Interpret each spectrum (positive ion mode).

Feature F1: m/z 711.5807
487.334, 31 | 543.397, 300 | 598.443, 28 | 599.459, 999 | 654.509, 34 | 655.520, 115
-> Precursor loses C4H8 to 655.520. Candidate ion formulas, none certain: C48H75N2O2+, score 0.12. Elutes at 66.0 min.

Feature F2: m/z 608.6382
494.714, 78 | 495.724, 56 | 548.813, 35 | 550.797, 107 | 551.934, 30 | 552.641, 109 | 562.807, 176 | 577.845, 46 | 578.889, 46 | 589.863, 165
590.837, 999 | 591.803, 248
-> Likely inorganic or metal-containing ion. Elutes at 66.5 min.

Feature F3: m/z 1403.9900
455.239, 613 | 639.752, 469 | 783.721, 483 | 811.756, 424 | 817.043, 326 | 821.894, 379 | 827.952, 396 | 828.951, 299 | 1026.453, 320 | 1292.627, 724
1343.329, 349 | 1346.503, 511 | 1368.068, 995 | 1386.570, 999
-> Best ion formula, uncertain: C77H145O17P2+. This ion alone may not settle the call. Some main peaks are unassigned, so the spectrum may be mixed. Elutes at 66.9 min.

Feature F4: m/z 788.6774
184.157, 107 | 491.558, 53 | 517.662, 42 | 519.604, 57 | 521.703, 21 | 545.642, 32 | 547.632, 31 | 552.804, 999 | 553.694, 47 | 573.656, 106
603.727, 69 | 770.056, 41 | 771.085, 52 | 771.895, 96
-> Best ion formula, uncertain: C49H90NO6+. A better scan would help confirm this. Some main peaks are unassigned, so the spectrum may be mixed. Elutes at 67.5 min.

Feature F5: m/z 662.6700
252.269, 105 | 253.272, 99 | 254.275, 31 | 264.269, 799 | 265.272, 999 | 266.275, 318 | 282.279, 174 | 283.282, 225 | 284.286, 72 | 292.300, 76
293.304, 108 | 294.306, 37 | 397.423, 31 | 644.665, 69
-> Best ion formula, uncertain: C44H86NO2+. The selected precursor is its M+2 isotope peak. Elutes at 67.5 min.

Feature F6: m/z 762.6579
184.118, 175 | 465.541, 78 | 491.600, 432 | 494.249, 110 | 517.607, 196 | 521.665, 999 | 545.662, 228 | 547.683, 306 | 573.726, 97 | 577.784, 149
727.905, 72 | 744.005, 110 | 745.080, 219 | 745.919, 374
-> Ion formula C47H88NO6+; adduct and structure open. A better scan would help confirm this. Some main peaks are unassigned, so the spectrum may be mixed. Elutes at 67.6 min.

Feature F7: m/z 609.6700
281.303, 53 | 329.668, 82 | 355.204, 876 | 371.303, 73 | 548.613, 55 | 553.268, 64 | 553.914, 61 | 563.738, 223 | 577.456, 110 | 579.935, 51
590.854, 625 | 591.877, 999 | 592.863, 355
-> Likely inorganic or metal-containing ion. Elutes at 67.8 min.

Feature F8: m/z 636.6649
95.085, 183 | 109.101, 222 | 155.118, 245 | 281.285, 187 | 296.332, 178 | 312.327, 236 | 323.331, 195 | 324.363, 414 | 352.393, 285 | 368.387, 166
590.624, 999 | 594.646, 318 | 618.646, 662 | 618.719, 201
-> Precursor loses C2H6O to 590.624. Small ions: 155.118 C8H15N2O+, 109.101 C8H13+, 95.085 C7H11+. Elutes at 68.0 min.

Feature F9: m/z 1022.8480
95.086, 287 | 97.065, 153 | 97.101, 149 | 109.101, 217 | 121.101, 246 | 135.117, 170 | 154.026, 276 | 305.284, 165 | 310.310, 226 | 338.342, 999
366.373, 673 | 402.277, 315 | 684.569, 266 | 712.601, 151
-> Best ion formula, uncertain: C68H112NO5+. This ion alone may not settle the call. Elutes at 68.7 min.
Fragment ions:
  95.086 C7H11+
  97.065 C6H9O+
  97.101 C7H13+
  109.101 C8H13+
  121.101 C9H13+
  135.117 C10H15+
  154.026 C7H6O4+•
  305.284 C21H37O+
  310.310 C20H40NO+
  338.342 C22H44NO+
  366.373 C24H48NO+
  402.277 C25H38O4+•

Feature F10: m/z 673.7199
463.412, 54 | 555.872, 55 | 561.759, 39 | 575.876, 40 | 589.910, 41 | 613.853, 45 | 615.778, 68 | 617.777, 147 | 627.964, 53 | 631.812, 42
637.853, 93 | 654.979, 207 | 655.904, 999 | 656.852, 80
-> Likely inorganic or metal-containing ion. Elutes at 68.8 min.

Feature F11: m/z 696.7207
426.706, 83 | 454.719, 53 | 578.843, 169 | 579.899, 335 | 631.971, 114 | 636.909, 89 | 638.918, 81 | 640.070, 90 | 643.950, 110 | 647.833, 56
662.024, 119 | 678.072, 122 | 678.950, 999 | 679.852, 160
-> Likely inorganic or metal-containing ion. Elutes at 69.0 min.

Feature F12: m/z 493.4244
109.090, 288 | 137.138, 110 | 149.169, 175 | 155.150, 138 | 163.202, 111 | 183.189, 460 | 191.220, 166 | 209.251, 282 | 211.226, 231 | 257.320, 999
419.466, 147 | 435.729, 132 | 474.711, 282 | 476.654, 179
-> Ion formula C31H57O4+; adduct and structure open. A better scan would help confirm this. Elutes at 69.0 min.

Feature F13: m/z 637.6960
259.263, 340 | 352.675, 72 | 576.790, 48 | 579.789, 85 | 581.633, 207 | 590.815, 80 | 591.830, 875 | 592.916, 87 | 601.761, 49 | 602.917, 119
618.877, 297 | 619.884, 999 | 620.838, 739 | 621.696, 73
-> Likely inorganic or metal-containing ion. Elutes at 69.1 min.

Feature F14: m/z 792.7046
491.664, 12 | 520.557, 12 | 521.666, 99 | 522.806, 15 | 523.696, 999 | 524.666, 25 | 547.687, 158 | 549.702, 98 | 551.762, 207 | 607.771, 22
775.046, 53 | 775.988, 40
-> Ion formula C49H94NO6+; adduct and structure open. A better scan would help confirm this. Elutes at 69.7 min.

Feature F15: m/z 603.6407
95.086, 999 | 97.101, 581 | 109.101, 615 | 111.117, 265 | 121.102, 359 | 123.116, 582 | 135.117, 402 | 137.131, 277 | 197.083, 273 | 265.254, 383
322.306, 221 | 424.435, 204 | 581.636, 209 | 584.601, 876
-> Best ion formula, uncertain: C42H83O+. A better scan would help confirm this. Elutes at 69.8 min.
Ranked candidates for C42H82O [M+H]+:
  0.09 dotetraconta-9,19-dien-18-ol, CCCCCCCCC=CCCCCCCCC(O)C=CCCCCCCCCCCCCCCCCCCCCCC
  0.07 dotetraconta-6,9-dien-20-ol, CCCCCC=CCC=CCCCCCCCCCC(O)CCCCCCCCCCCCCCCCCCCCCC
  0.04 dotetracont-33-en-21-one, CCCCCCCCC=CCCCCCCCCCCCC(=O)CCCCCCCCCCCCCCCCCCCC
  0.80 something else
Fragment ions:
  95.086 C7H11+
  97.101 C7H13+
  109.101 C8H13+
  111.117 C8H15+
  121.102 C9H13+
  123.116 C9H15+
  135.117 C10H15+
  265.254 C18H33O+

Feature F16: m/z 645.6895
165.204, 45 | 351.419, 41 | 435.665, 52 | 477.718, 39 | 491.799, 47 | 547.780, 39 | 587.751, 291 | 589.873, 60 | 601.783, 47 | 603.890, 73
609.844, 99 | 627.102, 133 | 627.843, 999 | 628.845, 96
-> Likely inorganic or metal-containing ion. Elutes at 70.1 min.

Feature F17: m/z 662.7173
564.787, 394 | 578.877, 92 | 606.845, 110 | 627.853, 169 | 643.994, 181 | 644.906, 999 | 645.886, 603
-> Likely inorganic or metal-containing ion. Elutes at 70.4 min.

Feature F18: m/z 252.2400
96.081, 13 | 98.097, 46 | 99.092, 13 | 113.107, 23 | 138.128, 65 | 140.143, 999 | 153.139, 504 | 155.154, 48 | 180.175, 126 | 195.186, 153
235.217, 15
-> C15H30N3+; most likely C15H29N3 as [M+H]+. No structure assigned. Elutes at 70.4 min.
Fragment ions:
  98.097 C6H12N+ loss of C9H18N2
  138.128 C9H16N+ loss of C6H14N2
  140.143 C9H18N+ loss of C6H12N2
  153.139 C9H17N2+ loss of C6H13N
  155.154 C9H19N2+ loss of C6H11N
  180.175 C12H22N+ loss of C3H8N2
  195.186 C12H23N2+ loss of C3H7N

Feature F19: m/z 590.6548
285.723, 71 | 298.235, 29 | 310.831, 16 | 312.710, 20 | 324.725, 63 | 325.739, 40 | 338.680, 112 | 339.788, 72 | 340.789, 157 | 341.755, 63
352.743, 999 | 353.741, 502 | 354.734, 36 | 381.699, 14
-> Likely inorganic or metal-containing ion. Elutes at 71.0 min.

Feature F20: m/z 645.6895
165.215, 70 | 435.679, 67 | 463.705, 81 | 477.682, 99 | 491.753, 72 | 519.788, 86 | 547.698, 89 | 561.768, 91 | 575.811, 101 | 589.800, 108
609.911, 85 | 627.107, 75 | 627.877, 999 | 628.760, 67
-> Likely inorganic or metal-containing ion. Elutes at 71.3 min.

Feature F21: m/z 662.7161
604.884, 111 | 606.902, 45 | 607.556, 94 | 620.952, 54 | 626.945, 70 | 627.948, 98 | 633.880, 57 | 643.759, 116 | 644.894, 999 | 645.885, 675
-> Likely inorganic or metal-containing ion. Elutes at 71.4 min.

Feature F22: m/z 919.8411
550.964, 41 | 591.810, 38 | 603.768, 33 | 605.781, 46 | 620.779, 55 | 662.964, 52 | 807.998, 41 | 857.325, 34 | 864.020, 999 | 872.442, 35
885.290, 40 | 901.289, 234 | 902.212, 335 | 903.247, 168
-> Best ion formula, uncertain: C57H111N2O6+. This ion alone may not settle the call. Elutes at 72.2 min.

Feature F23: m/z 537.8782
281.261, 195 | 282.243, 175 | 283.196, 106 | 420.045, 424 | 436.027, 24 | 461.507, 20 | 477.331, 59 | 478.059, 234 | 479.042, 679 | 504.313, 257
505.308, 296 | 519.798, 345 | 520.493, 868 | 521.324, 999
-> Likely inorganic or metal-containing ion. A better scan would help confirm this. Elutes at 74.9 min.

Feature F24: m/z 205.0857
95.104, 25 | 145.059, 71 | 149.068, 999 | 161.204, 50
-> Best ion formula, uncertain: C12H13O3+. Some main peaks are unassigned, so the spectrum may be mixed. Elutes at 74.9 min.

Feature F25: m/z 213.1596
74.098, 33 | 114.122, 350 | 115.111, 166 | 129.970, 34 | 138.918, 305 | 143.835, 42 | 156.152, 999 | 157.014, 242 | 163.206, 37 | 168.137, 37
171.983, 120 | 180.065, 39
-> Ion formula C11H21N2O2+; adduct and structure open. A better scan would help confirm this. Some main peaks are unassigned, so the spectrum may be mixed. Elutes at 75.0 min.

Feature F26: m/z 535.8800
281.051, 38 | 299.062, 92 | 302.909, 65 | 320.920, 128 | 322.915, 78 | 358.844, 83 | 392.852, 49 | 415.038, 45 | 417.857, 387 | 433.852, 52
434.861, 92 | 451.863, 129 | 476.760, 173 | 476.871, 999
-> Likely inorganic or metal-containing ion. Elutes at 76.6 min.

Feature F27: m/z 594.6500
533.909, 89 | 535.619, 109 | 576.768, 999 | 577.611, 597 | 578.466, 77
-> Likely inorganic or metal-containing ion. Elutes at 77.0 min.

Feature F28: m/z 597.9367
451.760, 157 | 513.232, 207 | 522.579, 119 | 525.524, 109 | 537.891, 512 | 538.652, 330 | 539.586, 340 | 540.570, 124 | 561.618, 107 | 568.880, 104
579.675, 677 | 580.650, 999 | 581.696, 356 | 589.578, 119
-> Likely inorganic or metal-containing ion. Elutes at 77.1 min.

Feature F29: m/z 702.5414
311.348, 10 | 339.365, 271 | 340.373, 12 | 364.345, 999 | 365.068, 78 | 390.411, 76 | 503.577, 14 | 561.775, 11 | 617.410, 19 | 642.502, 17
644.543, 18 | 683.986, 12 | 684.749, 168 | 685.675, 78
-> Ion formula C39H77NO7P+; adduct and structure open. A better scan would help confirm this. Some main peaks are unassigned, so the spectrum may be mixed. Elutes at 78.0 min.

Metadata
Source: Homo sapiens
Acquired on: LTQ Orbitrap Velos
Treatment: icMERS-CoV infection
Material: primary human airway epithelial cells
Time: 12 h
Method: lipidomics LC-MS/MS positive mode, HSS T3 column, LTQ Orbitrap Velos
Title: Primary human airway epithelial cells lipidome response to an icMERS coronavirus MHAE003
